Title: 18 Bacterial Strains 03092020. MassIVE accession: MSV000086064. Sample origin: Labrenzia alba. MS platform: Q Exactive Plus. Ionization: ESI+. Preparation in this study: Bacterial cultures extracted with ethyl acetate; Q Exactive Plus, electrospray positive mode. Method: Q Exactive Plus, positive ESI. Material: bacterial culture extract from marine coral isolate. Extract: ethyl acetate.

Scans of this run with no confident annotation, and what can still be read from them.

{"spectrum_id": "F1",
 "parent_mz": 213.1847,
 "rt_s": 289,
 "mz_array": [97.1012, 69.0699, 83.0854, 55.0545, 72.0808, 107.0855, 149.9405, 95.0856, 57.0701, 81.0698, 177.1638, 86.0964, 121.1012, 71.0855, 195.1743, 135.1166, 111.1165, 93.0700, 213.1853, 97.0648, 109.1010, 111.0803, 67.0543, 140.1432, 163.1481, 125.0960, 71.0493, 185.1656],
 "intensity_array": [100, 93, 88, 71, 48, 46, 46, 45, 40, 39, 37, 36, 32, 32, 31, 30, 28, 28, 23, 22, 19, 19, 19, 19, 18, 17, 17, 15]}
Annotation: Precursor loses H2O to 195.1743, 2 H2O to 177.1638. Low-mass fragments fit 97.1012 C7H13+, 83.0854 C6H11+, 69.0699 C5H9+.

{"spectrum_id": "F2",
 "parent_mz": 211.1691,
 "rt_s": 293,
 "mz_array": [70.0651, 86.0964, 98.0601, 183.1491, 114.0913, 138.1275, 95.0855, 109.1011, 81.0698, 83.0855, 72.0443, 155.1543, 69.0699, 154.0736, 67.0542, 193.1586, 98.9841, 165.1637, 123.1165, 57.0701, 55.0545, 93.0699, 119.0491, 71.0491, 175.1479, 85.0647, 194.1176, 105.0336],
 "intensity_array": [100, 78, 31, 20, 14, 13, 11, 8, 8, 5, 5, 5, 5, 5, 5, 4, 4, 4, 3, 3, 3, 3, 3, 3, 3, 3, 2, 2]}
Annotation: Low-mass fragments fit 138.1275 C9H16N+, 109.1011 C8H13+, 95.0855 C7H11+.

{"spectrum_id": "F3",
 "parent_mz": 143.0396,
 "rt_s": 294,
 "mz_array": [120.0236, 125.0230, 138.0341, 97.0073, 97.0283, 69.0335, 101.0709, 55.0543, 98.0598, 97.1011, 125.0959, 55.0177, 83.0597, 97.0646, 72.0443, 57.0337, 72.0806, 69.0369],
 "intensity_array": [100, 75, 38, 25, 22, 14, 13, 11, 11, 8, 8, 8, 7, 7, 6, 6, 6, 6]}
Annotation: Low-mass fragments fit 98.0598 C5H8NO+, 83.0597 C4H7N2+, 69.0335 C4H5O+.

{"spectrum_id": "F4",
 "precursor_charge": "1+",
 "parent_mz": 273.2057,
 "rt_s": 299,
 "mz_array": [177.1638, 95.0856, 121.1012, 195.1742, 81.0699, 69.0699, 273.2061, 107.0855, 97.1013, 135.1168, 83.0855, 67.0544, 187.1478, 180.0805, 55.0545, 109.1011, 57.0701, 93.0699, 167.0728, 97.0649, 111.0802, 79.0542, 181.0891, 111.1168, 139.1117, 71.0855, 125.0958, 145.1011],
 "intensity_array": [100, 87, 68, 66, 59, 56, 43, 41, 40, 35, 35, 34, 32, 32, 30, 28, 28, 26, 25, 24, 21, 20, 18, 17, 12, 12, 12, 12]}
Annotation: Tentatively 14-methoxy-14-oxotetradecanoic acid, COC(=O)CCCCCCCCCCCCC(=O)O or a related isomer (C15H28O4, [M+H]+). Likely class: Fatty Acyls.
Structure candidates for C15H28O4 [M+H]+, most likely first: 35% 14-methoxy-14-oxotetradecanoic acid, COC(=O)CCCCCCCCCCCCC(=O)O; 6% Pentadecanedioic acid, O=C(O)CCCCCCCCCCCCCC(=O)O; 59% something else

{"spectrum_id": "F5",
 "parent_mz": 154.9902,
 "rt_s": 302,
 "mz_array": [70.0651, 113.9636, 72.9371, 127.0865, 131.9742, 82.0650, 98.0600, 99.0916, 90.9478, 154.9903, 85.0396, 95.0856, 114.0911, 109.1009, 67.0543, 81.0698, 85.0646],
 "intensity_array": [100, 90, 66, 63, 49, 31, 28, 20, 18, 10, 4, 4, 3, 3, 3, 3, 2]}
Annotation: Likely iron adduct ion: FeC4H7N2O+.

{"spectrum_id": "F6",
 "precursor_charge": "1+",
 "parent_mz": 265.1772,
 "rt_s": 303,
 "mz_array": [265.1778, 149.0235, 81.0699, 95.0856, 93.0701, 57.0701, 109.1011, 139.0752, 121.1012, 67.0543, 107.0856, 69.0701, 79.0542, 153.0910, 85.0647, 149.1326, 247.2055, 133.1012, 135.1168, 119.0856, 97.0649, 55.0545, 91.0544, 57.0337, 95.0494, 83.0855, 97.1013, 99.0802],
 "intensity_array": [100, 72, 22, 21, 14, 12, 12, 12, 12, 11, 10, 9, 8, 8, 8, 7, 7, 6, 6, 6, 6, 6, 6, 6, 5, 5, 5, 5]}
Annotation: Ion C14H26NaO3+, likely [M+Na]+ of C14H26O3; structure open. Another ion of the same compound would help confirm this.

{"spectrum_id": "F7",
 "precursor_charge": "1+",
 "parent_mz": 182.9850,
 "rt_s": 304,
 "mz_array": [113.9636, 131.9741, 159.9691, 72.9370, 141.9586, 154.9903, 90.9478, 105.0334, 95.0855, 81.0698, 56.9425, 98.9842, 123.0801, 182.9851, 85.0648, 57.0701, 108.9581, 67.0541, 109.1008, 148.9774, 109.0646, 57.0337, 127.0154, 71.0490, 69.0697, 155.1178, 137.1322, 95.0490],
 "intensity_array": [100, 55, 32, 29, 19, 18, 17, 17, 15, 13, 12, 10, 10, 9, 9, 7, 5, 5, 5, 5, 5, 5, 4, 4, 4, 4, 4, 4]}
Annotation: Reads as inorganic or metal-containing ion. A better scan would help confirm this.

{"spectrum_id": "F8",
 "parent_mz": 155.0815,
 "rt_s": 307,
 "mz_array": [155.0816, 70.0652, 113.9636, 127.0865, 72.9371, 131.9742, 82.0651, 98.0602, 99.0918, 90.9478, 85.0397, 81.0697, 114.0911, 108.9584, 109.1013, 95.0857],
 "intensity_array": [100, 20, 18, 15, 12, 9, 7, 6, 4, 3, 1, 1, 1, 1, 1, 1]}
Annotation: Precursor loses CO to 127.0865. Likely Cyclo-prolylglycine, O=C1NCC(=O)N2CCCC12 or a close isomer (C7H10N2O2, [M+H]+). Likely class: Carboxylic acids and derivatives.
Structure candidates for C7H10N2O2 [M+H]+, most likely first: 76% Cyclo-prolylglycine, O=C1NCC(=O)N2CCCC12; 24% something else

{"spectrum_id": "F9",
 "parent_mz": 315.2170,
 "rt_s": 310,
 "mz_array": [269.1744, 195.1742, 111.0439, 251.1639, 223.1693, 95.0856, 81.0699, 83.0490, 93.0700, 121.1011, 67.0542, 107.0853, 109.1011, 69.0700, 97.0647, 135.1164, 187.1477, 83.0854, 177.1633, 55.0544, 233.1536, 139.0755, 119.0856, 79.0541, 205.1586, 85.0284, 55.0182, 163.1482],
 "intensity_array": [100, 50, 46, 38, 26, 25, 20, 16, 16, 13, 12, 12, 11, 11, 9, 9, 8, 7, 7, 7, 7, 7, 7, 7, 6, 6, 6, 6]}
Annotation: Precursor loses C2H6O to 269.1744. Ion C17H31O5+, likely [M+H]+ of C17H30O5; structure open.

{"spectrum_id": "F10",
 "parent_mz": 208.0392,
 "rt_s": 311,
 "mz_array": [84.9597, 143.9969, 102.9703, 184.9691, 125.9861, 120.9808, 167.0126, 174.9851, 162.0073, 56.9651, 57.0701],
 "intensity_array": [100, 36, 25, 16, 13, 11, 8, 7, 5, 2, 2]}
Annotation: Likely calcium adduct ion: CaC7H10N3O2+.

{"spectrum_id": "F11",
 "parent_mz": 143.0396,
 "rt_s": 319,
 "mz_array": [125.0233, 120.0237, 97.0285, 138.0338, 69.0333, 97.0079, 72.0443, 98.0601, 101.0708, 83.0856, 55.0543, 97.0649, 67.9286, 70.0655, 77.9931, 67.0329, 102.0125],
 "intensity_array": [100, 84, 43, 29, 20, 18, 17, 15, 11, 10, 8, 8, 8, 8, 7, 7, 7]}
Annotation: Low-mass fragments fit 98.0601 C5H8NO+, 72.0443 C3H6NO+, 69.0333 C4H5O+.

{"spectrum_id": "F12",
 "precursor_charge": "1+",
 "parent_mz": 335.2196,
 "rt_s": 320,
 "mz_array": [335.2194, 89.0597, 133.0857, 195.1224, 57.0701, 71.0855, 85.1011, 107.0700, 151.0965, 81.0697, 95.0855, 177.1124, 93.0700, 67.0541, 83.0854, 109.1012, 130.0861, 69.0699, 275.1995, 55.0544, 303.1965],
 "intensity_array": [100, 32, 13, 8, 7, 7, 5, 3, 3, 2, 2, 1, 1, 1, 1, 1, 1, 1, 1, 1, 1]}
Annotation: Ion formula probably C18H32NaO4+.

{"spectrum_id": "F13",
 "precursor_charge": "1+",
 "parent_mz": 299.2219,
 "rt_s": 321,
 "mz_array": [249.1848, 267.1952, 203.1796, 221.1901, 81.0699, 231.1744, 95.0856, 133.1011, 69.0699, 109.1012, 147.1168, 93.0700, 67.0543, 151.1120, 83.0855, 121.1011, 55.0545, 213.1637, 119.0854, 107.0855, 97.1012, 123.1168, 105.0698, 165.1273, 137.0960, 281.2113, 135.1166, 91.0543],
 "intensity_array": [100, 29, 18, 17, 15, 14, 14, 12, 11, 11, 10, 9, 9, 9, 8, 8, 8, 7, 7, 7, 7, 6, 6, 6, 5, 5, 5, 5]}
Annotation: Precursor loses CH4O to 267.1952. A weak lead: FA 16:2;O2 methyl ester, C17H30O4, [M+H]+.

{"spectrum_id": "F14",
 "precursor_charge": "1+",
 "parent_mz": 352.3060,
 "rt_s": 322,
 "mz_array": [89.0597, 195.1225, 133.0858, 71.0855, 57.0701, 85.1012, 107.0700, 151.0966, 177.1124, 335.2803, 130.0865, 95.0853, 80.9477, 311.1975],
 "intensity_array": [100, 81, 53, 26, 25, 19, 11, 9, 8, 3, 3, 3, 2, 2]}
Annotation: Tentatively 2-[2-[2-(2-decoxyethoxy)ethoxy]ethoxy]ethanol, CCCCCCCCCCOCCOCCOCCOCCO or a related isomer (C18H38O5, [M+NH4]+). Likely class: Organooxygen compounds.
Structure candidates for C18H38O5 [M+NH4]+, most likely first: 58% 2-[2-[2-(2-decoxyethoxy)ethoxy]ethoxy]ethanol, CCCCCCCCCCOCCOCCOCCOCCO; 8% 2-[2-[2-[2-(8-methylnonoxy)ethoxy]ethoxy]ethoxy]ethanol, CC(C)CCCCCCCOCCOCCOCCOCCO; 34% something else

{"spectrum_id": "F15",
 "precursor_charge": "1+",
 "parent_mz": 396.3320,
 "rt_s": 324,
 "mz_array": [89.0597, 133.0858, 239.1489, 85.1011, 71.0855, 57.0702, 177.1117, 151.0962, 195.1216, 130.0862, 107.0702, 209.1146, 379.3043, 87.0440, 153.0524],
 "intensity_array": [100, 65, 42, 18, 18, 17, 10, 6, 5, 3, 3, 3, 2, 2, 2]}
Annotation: Tentatively 2-[2-[2-[2-(2-decoxyethoxy)ethoxy]ethoxy]ethoxy]ethanol, CCCCCCCCCCOCCOCCOCCOCCOCCO or a related isomer (C20H42O6, [M+NH4]+). Likely class: Organooxygen compounds.
Structure candidates for C20H42O6 [M+NH4]+, most likely first: 51% 2-[2-[2-[2-(2-decoxyethoxy)ethoxy]ethoxy]ethoxy]ethanol, CCCCCCCCCCOCCOCCOCCOCCOCCO; 6% CCCCC(C)CCCCOCCOCCOCCOCCOCCO; 5% CCCCCCC(C)CCOCCOCCOCCOCCOCCO; 4% CC(C)CCCCCCCOCCOCCOCCOCCOCCO; 4% CCCCCC(C)CCCOCCOCCOCCOCCOCCO; 30% something else

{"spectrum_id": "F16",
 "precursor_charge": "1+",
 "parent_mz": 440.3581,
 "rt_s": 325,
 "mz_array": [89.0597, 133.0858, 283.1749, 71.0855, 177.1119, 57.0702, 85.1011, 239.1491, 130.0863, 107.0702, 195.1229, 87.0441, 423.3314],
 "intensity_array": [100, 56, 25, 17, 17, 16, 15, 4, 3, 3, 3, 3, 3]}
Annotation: Tentatively CCCCCCCCCCOCCOCCOCCOCCOCCOCCO or a related isomer (C22H46O7, [M+NH4]+). Likely class: Organooxygen compounds.
Structure candidates for C22H46O7 [M+NH4]+, most likely first: 64% CCCCCCCCCCOCCOCCOCCOCCOCCOCCO; 6% CC(C)CCCCCCCOCCOCCOCCOCCOCCOCCO; 30% something else

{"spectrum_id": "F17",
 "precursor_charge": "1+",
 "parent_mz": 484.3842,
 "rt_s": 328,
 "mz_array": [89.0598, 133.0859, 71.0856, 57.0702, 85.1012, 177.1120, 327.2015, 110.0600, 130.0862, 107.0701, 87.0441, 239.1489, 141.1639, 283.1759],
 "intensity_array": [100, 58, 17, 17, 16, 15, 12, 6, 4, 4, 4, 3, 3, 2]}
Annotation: Tentatively CCCCCCCCCCOCCOCCOCCOCCOCCOCCOCCO or a related isomer (C24H50O8, [M+NH4]+). Likely class: Organooxygen compounds.
Structure candidates for C24H50O8 [M+NH4]+, most likely first: 67% CCCCCCCCCCOCCOCCOCCOCCOCCOCCOCCO; 33% something else

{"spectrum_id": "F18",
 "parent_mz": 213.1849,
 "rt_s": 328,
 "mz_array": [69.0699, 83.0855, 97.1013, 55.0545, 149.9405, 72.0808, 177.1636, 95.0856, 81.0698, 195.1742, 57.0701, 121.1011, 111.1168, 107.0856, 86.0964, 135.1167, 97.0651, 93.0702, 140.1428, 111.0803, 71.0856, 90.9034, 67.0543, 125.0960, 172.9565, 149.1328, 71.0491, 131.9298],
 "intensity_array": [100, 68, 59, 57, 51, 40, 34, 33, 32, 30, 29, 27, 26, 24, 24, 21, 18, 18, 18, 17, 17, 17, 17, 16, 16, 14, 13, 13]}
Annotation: Precursor loses H2O to 195.1742, 2 H2O to 177.1636. Low-mass fragments fit 97.1013 C7H13+, 83.0855 C6H11+, 69.0699 C5H9+.

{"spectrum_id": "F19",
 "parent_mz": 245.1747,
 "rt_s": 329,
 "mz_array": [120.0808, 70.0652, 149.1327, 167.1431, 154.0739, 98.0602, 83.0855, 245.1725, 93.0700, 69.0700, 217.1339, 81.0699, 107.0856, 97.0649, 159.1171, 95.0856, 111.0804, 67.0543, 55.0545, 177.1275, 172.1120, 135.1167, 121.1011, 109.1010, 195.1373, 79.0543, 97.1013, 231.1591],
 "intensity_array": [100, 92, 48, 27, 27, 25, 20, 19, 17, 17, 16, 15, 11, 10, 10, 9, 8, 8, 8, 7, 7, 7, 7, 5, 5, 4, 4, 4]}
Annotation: Low-mass fragments fit 167.1431 C11H19O+, 120.0808 C8H10N+, 70.0652 C4H8N+. Commonly read as 120.0808 (phenylalanine immonium), 70.0652 (proline immonium), though other structures fit.
